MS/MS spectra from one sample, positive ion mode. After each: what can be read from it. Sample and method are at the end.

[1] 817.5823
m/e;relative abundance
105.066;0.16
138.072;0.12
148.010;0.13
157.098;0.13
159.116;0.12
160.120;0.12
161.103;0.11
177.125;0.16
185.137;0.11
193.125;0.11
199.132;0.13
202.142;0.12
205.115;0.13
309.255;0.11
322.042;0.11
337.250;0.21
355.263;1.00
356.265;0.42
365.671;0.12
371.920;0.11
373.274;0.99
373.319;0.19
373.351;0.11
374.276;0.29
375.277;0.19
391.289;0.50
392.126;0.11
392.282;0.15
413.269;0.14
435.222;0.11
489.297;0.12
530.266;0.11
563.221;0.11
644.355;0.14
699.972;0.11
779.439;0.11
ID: Ion formula C48H81O10+; adduct and structure open. Some main peaks are unassigned, so the spectrum may be mixed. It comes off at 5.3 min.

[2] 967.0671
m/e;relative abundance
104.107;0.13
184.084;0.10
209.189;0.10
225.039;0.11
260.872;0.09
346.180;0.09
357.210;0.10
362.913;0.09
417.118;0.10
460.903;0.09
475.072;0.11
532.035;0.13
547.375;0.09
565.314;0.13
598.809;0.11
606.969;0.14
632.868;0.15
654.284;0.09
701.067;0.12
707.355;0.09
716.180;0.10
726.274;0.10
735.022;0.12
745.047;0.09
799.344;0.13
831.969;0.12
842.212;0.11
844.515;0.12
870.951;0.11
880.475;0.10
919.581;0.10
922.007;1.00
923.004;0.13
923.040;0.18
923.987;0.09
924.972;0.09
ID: Neutral losses: C2H7N to 922.007. Small ions: 104.107 C5H14NO+. It comes off at 6.3 min.

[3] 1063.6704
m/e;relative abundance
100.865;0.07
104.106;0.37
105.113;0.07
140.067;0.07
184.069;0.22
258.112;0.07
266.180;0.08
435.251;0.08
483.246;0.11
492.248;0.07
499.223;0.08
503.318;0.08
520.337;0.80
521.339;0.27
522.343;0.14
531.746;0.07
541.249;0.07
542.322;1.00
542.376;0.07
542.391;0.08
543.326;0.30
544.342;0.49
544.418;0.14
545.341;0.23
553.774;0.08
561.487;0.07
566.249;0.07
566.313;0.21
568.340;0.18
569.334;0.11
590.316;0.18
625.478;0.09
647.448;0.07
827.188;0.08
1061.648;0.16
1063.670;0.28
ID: Small ions: 105.113 C3H13N4+, 104.106 C5H14NO+. Possible markers: 104.106 (choline). It comes off at 6.6 min.

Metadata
Source: Mus musculus
Instrument: maXis
Health: healthy
Genotype: specific pathogen free
Method: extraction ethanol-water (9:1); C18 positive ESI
Sex: female
Extract: ethanol-water (9:1)
Data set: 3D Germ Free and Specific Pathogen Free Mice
